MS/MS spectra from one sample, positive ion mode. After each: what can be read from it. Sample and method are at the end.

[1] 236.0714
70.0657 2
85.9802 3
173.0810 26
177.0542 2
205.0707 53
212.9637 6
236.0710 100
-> Composition C10H15NNaO2S+; not identified further. This ion alone may not settle the call. Retention 4.8 min.

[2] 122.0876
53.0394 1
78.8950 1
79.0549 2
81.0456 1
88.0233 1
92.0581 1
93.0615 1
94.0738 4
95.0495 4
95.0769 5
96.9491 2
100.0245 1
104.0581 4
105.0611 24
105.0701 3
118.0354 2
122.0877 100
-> Mass differences fit NH3 to 105.0611, HCN to 95.0769. Retention 4.7 min.

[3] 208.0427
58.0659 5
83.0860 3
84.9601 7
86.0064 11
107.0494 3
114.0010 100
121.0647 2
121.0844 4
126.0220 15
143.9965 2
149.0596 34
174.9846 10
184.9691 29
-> C10H10NO2S+; most likely C10H9NO2S as [M+H]+. No structure assigned. This scan alone may not settle the call. Retention 4.8 min.
Structure candidates for C10H9NO2S [M+H]+, most likely first: 16% N-(3-hydroxy-1-benzothiophen-5-yl)acetamide, CC(=O)Nc1ccc2scc(O)c2c1; 84% other

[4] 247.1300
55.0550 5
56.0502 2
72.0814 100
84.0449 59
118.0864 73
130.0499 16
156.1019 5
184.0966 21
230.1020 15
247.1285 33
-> Small ions: 118.0864 C5H12NO2+, 84.0449 C4H6NO+, 72.0814 C4H10N+. Often a marker: 84.0449 (glutamate or glutamine fragment); isomers are possible. Retention 4.7 min.

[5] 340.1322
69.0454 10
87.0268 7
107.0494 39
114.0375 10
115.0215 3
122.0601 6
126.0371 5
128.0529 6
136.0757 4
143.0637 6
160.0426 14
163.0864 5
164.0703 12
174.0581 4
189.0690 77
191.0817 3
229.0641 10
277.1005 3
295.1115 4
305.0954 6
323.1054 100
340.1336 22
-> Fragment formulas: 189.0690 C7H13N2O2S+, 160.0426 C6H10NO2S+, 107.0494 C7H7O+. Composition C15H22N3O4S+; not identified further. Retention 4.7 min.

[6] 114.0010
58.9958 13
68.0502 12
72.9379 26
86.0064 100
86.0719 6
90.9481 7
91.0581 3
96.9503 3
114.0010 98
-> Candidate ion formulas, none certain: C4H4NOS+ (32% of fragment height). Mass differences fit CO to 86.0064. Retention 4.8 min.

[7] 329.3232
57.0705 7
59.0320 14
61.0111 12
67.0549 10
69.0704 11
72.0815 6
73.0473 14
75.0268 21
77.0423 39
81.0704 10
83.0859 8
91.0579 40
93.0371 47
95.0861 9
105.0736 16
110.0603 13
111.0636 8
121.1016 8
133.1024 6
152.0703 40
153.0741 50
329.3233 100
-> Small ions: 110.0603 C6H8NO+, 81.0704 C6H9+, 69.0704 C5H9+. Retention 4.6 min.

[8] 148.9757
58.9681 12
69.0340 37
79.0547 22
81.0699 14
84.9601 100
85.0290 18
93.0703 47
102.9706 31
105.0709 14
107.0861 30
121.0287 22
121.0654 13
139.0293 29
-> Mass differences fit CH2O2 to 102.9706, CH2O2 + H2O to 84.9601. Retention 4.6 min.

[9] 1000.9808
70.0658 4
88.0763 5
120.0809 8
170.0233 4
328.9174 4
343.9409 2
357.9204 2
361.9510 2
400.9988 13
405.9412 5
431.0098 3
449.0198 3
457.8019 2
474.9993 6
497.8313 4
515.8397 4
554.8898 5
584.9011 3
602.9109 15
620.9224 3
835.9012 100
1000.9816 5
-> Small ions: 120.0809 C8H10N+, 88.0763 C4H10NO+. Retention 4.7 min.

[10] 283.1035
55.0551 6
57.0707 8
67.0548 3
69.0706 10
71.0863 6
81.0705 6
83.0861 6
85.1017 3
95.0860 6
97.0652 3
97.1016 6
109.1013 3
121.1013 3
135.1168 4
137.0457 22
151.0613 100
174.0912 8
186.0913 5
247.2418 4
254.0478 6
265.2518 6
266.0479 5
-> Mass differences fit C5H8O4 to 151.0613, C6H10O4 to 137.0457. Small ions: 137.0457 C5H5N4O+, 83.0861 C6H11+, 69.0706 C5H9+. Retention 4.7 min.

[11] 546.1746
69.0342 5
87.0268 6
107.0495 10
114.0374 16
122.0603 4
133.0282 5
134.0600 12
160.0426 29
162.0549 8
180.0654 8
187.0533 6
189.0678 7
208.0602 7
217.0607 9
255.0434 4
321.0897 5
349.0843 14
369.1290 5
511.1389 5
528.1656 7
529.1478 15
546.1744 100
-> C22H32N3O11S+; most likely C22H31N3O11S as [M+H]+. No structure assigned. Retention 4.8 min.

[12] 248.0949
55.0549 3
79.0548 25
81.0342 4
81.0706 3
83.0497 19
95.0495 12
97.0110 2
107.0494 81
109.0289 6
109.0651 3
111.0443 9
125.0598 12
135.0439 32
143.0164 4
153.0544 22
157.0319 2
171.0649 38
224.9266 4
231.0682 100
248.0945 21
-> Main product ions: 171.0649 C8H11O4+, 135.0439 C8H7O2+, 107.0494 C7H7O+. Composition C10H18NO4S+; not identified further. Retention 4.8 min.

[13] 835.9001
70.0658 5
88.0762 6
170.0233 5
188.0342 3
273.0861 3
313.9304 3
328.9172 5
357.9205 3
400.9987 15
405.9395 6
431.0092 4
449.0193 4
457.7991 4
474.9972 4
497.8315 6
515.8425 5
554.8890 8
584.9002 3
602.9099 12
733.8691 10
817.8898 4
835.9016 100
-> Small ions: 88.0762 C4H10NO+, 70.0658 C4H8N+. Often a marker: 70.0658 (proline immonium); isomers are possible. Retention 4.7 min.

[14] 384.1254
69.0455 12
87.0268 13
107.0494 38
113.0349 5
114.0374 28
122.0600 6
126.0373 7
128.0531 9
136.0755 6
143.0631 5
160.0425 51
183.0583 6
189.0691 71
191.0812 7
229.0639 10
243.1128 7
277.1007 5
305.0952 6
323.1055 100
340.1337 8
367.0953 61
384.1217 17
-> Small ions: 122.0600 C7H8NO+, 107.0494 C7H7O+. Retention 4.7 min.

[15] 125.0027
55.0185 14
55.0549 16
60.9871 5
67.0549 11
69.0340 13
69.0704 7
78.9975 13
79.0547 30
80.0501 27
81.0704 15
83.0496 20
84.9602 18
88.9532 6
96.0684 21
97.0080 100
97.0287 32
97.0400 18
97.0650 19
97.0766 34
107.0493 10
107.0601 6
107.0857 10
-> Mass differences fit CO to 97.0080, CH2O2 to 78.9975. Retention 4.6 min.

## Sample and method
Organism or sample type: Homo sapiens
Study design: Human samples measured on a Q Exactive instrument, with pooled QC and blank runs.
Method: Q Exactive
Dataset: data grenoble-08-06-2020-blabla
